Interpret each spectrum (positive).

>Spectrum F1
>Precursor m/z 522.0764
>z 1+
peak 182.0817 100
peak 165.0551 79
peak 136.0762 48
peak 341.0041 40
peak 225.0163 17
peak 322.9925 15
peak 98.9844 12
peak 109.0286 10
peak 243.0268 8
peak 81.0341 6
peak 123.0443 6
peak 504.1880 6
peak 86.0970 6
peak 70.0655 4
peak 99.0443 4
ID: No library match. Formula: undetermined. By mass alone: 136.0762 C8H10NO+, 123.0443 C7H7O2+, 109.0286 C6H5O2+, 86.0970 C5H12N+, 81.0341 C5H5O+. RT = 3.6 min

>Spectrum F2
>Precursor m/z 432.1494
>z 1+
peak 182.0816 100 C9H12NO3+
peak 165.0550 90 C9H9O3+
peak 414.2386 53
peak 136.0766 44 C8H10NO+
peak 128.0714 44 C6H10NO2+
peak 243.9785 36
peak 414.1336 35
peak 226.9753 33
peak 319.1610 33
peak 270.0977 30 C12H16NO6+
peak 252.0867 24 C12H14NO5+
peak 126.0553 24 C6H8NO2+
peak 208.1091 23
peak 97.0287 23 C5H5O2+
peak 85.0290 21 C4H5O2+
peak 132.1021 20 C6H14NO2+
peak 127.0394 20 C6H7O3+
peak 86.0974 20 C5H12N+
ID: Ion formula probably C18H26NO11+. Another ion of the same compound would help confirm this. (p = 0.61). RT = 3.6 min

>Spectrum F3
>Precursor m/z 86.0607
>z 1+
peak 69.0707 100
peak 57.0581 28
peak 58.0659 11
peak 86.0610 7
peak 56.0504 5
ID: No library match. Formula: undetermined. Mass differences fit CO to 58.0659. RT = 3.6 min

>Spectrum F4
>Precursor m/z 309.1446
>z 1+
peak 309.1462 100 C15H21N2O5+ precursor
peak 97.0290 35 C5H5O2+
peak 166.0582 29
peak 263.1107 29
peak 144.0662 24 C6H10NO3+
peak 117.0553 24 C5H9O3+
peak 165.0551 22 C9H9O3+
peak 215.0904 19
peak 107.0498 17 C7H7O+
peak 143.0583 17
peak 108.0527 16
peak 221.0929 16 C11H13N2O3+ loss of C4H8O2
peak 261.0953 16
peak 98.0322 15
peak 203.0808 15
peak 192.0662 14 C10H10NO3+
peak 234.9756 13
peak 145.0697 12
ID: Ion formula probably C15H21N2O5+. Another ion of the same compound would help confirm this. (p = 0.68). RT = 3.6 min

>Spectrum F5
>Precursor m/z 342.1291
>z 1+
peak 168.0660 100 C8H10NO3+
peak 98.9849 56
peak 325.1034 52 C14H17N2O7+ loss of NH3
peak 70.0660 50 C4H8N+
peak 196.0605 31 C9H10NO4+
peak 110.0324 26
peak 324.1516 22
peak 296.1259 21 C13H18N3O5+ loss of CH2O2
peak 324.1113 19
peak 182.0811 18 C9H12NO3+
peak 213.0875 15 C9H13N2O4+
peak 169.1342 15 C9H17N2O+
peak 306.1220 13
peak 226.0205 13
peak 147.0767 13 C5H11N2O3+
peak 279.0996 12 C13H15N2O5+ loss of CH5NO2
peak 297.1093 12 C13H17N2O6+ loss of CH3NO
peak 81.0343 12 C5H5O+
ID: Ion C14H20N3O7+, likely [M+H]+ of C14H19N3O7; structure open. (p = 0.73). RT = 3.6 min

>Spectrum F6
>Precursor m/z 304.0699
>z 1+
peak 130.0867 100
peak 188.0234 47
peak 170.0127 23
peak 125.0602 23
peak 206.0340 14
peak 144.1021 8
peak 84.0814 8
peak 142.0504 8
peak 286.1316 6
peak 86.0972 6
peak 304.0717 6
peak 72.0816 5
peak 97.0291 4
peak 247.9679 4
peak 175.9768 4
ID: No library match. Formula: undetermined. By mass alone: 144.1021 C7H14NO2+, 142.0504 C6H8NO3+, 130.0867 C6H12NO2+, 125.0602 C7H9O2+, 86.0972 C5H12N+, 84.0814 C5H10N+, 72.0816 C4H10N+. RT = 3.6 min

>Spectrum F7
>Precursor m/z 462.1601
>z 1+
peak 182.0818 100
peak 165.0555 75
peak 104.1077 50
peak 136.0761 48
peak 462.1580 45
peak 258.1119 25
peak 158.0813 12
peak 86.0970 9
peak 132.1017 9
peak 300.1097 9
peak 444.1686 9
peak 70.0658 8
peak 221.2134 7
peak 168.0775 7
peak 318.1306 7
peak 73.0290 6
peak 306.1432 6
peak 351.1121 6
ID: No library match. Formula: undetermined. By mass alone: 168.0775 C7H10N3O2+, 158.0813 C7H12NO3+, 136.0761 C8H10NO+, 104.1077 C5H14NO+, 86.0970 C5H12N+, 73.0290 C3H5O2+, 70.0658 C4H8N+. RT = 3.6 min

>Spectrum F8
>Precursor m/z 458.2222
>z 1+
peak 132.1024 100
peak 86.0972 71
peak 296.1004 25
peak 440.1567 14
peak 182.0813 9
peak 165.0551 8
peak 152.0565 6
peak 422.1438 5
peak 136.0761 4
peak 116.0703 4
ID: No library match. Formula: undetermined. By mass alone: 132.1024 C6H14NO2+, 86.0972 C5H12N+. RT = 3.6 min

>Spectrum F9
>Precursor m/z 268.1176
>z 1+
peak 268.1176 100 C13H18NO5+ precursor
peak 222.0767 75 C11H12NO4+ loss of C2H6O
peak 183.1133 51
peak 87.0448 40 C4H7O2+
peak 165.1027 17
peak 81.0342 14 C5H5O+
peak 250.1076 10 C13H16NO4+ loss of H2O
peak 176.0712 9 C10H10NO2+ loss of C3H8O3
peak 110.0719 5
peak 232.0994 5
peak 223.0774 4
peak 172.0610 4 C7H10NO4+ loss of C6H8O
peak 70.0659 4 C4H8N+
ID: Ion formula probably C13H18NO5+. (p = 0.72). RT = 3.6 min

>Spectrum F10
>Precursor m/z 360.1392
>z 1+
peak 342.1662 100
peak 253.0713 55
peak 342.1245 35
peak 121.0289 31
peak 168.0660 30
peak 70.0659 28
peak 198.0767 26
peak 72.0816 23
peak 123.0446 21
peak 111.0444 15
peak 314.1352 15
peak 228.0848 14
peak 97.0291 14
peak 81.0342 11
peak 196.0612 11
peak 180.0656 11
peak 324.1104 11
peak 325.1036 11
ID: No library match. Formula: undetermined. Mass differences fit H2O + NH3 to 325.1036, CH2O2 to 314.1352. By mass alone: 168.0660 C8H10NO3+, 123.0446 C7H7O2+, 111.0444 C6H7O2+, 97.0291 C5H5O2+, 81.0342 C5H5O+, 72.0816 C4H10N+, 70.0659 C4H8N+. RT = 3.6 min

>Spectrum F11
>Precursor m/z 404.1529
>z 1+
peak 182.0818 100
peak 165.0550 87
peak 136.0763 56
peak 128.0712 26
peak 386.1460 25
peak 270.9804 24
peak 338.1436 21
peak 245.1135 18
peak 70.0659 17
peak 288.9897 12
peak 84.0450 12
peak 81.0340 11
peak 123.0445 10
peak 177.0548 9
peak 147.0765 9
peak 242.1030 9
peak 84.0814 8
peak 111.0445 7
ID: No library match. Formula: undetermined. By mass alone: 147.0765 C5H11N2O3+, 136.0763 C8H10NO+, 128.0712 C6H10NO2+, 123.0445 C7H7O2+, 111.0445 C6H7O2+, 84.0814 C5H10N+, 84.0450 C4H6NO+, 81.0340 C5H5O+, 70.0659 C4H8N+. RT = 3.6 min

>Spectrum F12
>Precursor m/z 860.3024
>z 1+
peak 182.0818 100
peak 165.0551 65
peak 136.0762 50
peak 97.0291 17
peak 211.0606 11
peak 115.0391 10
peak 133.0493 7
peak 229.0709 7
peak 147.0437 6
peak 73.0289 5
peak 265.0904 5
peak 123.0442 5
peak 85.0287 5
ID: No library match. Formula: undetermined. By mass alone: 136.0762 C8H10NO+, 115.0391 C5H7O3+, 97.0291 C5H5O2+, 73.0289 C3H5O2+. RT = 3.6 min

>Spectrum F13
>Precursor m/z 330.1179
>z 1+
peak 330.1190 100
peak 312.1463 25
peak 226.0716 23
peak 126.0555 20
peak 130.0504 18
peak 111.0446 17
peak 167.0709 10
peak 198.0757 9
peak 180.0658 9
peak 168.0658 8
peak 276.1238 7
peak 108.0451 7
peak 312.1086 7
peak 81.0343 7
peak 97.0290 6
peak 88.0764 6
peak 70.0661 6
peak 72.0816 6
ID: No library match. Formula: undetermined. Mass differences fit H2O to 312.1086, C5H8O4 to 198.0757, C6H10O5 to 168.0658. By mass alone: 168.0658 C8H10NO3+, 130.0504 C5H8NO3+, 126.0555 C6H8NO2+, 111.0446 C6H7O2+, 108.0451 C6H6NO+, 97.0290 C5H5O2+, 88.0764 C4H10NO+, 81.0343 C5H5O+, 72.0816 C4H10N+. RT = 3.6 min

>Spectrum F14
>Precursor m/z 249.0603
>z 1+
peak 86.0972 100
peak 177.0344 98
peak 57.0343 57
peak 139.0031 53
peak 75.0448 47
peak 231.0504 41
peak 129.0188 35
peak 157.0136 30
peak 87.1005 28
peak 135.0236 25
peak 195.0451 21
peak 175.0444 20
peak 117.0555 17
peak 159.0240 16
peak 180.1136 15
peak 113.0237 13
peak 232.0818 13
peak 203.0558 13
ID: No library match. Formula: undetermined. Mass differences fit H2O to 231.0504, CH2O2 to 203.0558. By mass alone: 157.0136 C6H5O5+, 129.0188 C5H5O4+, 117.0555 C5H9O3+, 113.0237 C5H5O3+, 75.0448 C3H7O2+. RT = 3.6 min

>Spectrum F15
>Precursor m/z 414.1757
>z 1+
peak 378.1557 100 C19H24NO7+ loss of 2 H2O
peak 396.1689 71
peak 414.1754 50 C19H28NO9+ precursor
peak 182.0818 48 C9H12NO3+
peak 165.0551 34 C9H9O3+
peak 121.0652 29 C8H9O+
peak 136.0759 20 C8H10NO+
peak 188.0234 16
peak 276.1245 14 C15H18NO4+
peak 350.1630 11
peak 188.0710 10 C11H10NO2+
peak 216.0662 10 C12H10NO3+
peak 132.1022 9 C6H14NO2+
peak 86.0968 8 C5H12N+
peak 234.0764 7 C12H12NO4+
peak 170.0126 7
peak 206.0334 7
peak 360.1420 7
ID: Ion C19H28NO9+, likely [M+H]+ of C19H27NO9; structure open. (p = 0.86). RT = 3.6 min

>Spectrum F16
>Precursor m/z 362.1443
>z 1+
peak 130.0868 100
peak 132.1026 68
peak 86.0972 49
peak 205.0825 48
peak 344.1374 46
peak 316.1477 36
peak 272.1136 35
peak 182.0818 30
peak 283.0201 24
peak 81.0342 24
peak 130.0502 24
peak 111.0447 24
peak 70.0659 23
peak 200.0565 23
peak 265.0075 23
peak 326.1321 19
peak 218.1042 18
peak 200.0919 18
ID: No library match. Formula: undetermined. Mass differences fit C6H10O5 to 200.0919, C6H12O6 to 182.0818. By mass alone: 132.1026 C6H14NO2+, 130.0868 C6H12NO2+, 130.0502 C5H8NO3+, 111.0447 C6H7O2+, 86.0972 C5H12N+, 81.0342 C5H5O+, 70.0659 C4H8N+. RT = 3.6 min

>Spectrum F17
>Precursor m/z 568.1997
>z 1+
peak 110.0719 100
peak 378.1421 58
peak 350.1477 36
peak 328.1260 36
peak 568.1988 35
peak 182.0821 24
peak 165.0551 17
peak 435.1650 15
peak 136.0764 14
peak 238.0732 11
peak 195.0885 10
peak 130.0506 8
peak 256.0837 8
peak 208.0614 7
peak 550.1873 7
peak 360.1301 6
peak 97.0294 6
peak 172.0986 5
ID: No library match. Formula: undetermined. By mass alone: 136.0764 C8H10NO+, 130.0506 C5H8NO3+, 110.0719 C5H8N3+. RT = 3.6 min

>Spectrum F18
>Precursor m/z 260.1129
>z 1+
peak 147.0769 100
peak 86.0972 56 C5H12N+
peak 130.0504 28 C5H8NO3+
peak 81.0343 17 C5H5O+
peak 242.1029 15 C11H16NO5+ loss of H2O
peak 84.0816 15 C5H10N+
peak 260.1120 12 C11H18NO6+ precursor
peak 224.0930 6 C11H14NO4+ loss of 2 H2O
peak 116.0713 5 C5H10NO2+
ID: Ion formula probably C11H18NO6+. (p = 0.65). RT = 3.6 min

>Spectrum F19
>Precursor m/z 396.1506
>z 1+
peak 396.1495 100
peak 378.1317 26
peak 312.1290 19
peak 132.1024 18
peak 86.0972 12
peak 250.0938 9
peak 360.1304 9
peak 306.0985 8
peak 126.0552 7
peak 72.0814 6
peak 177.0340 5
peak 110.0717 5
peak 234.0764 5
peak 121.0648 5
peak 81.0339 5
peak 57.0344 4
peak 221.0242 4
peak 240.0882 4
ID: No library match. Formula: undetermined. Mass differences fit 2 H2O to 360.1304, C6H10O4 to 250.0938. By mass alone: 132.1024 C6H14NO2+, 126.0552 C6H8NO2+, 121.0648 C8H9O+, 110.0717 C5H8N3+, 86.0972 C5H12N+, 81.0339 C5H5O+, 72.0814 C4H10N+. RT = 3.6 min

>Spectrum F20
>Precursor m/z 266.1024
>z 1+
peak 266.1024 100 C13H16NO5+ precursor
peak 86.0972 30 C5H12N+
peak 132.1024 25
peak 248.0898 12
peak 220.1546 11
peak 112.0761 11 C6H10NO+
peak 153.0411 9
peak 150.0915 8 C9H12NO+
peak 97.0292 8 C5H5O2+
peak 178.0875 7 C10H12NO2+ loss of C3H4O3
peak 249.0880 6
peak 96.0447 6 C5H6NO+
peak 70.0656 5 C4H8N+
peak 84.0813 5 C5H10N+
peak 172.0970 5
peak 130.0869 4 C6H12NO2+
peak 248.0516 4
peak 220.0968 4 C12H14NO3+ loss of CH2O2
ID: Ion formula probably C13H16NO5+. (p = 0.52). RT = 3.6 min

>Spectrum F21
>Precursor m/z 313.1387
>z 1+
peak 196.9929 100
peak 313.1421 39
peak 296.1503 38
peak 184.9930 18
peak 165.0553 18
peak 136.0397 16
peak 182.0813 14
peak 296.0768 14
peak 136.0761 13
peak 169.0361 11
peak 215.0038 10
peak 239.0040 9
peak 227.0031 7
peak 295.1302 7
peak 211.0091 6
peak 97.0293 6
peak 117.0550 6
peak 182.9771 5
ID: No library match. Formula: undetermined. By mass alone: 136.0761 C8H10NO+, 117.0550 C5H9O3+, 97.0293 C5H5O2+. RT = 3.6 min

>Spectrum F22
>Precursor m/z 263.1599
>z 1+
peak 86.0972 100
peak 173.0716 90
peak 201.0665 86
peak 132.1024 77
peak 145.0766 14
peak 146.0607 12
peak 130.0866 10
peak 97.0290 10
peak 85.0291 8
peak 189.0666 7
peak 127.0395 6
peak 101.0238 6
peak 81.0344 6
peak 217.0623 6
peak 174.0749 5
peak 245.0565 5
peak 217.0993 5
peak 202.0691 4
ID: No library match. Formula: undetermined. By mass alone: 145.0766 C9H9N2+, 132.1024 C6H14NO2+, 130.0866 C6H12NO2+, 101.0238 C4H5O3+, 86.0972 C5H12N+, 85.0291 C4H5O2+. RT = 3.6 min

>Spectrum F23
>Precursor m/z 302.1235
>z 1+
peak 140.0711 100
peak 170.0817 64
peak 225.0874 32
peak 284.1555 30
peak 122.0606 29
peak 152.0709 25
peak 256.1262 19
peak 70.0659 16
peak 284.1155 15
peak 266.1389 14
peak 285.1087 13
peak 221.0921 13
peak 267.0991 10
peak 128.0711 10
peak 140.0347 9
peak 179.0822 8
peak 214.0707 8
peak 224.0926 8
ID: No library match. Formula: undetermined. Mass differences fit H2O to 284.1155, C5H8O4 to 170.0817, C6H10O5 to 140.0711, C6H12O6 to 122.0606. By mass alone: 170.0817 C8H12NO3+, 152.0709 C8H10NO2+, 140.0711 C7H10NO2+, 140.0347 C6H6NO3+, 128.0711 C6H10NO2+, 122.0606 C7H8NO+, 70.0659 C4H8N+. RT = 3.6 min

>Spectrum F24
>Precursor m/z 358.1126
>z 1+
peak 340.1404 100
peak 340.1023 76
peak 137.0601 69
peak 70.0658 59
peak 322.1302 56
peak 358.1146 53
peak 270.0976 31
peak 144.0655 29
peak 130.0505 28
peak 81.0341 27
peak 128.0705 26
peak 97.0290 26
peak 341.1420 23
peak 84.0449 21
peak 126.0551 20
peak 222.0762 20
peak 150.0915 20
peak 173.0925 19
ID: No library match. Formula: undetermined. By mass alone: 173.0925 C7H13N2O3+, 150.0915 C9H12NO+, 130.0505 C5H8NO3+, 126.0551 C6H8NO2+, 97.0290 C5H5O2+, 84.0449 C4H6NO+, 81.0341 C5H5O+, 70.0658 C4H8N+. RT = 3.6 min

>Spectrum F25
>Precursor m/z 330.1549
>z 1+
peak 226.0715 100 C10H12NO5+
peak 312.1476 85
peak 130.0503 84 C5H8NO3+
peak 126.0556 78 C6H8NO2+
peak 330.1598 77 C15H24NO7+ precursor
peak 111.0447 54 C6H7O2+
peak 198.0760 40 C9H12NO4+
peak 72.0817 39 C4H10N+
peak 97.0294 37 C5H5O2+
peak 168.0658 34 C8H10NO3+
peak 108.0450 32 C6H6NO+
peak 312.1092 31
peak 180.0661 30 C9H10NO3+
peak 70.0659 30 C4H8N+
peak 81.0341 27 C5H5O+
peak 88.0764 27 C4H10NO+
peak 167.0706 26 C9H11O3+
peak 313.1413 25
ID: Ion C15H24NO7+, likely [M+H]+ of C15H23NO7; structure open. (p = 0.81). RT = 3.6 min

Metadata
Source given for the study: cereal vinegar sediment (food)
Acquired on: Q Exactive HF-X
Study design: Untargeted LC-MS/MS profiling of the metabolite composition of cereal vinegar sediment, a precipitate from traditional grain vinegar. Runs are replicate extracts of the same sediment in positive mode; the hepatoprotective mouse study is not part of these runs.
Material: cereal vinegar sediment
Method: positive mode, HSS T3, Q Exactive HF-X
Extract: 80% methanol
Data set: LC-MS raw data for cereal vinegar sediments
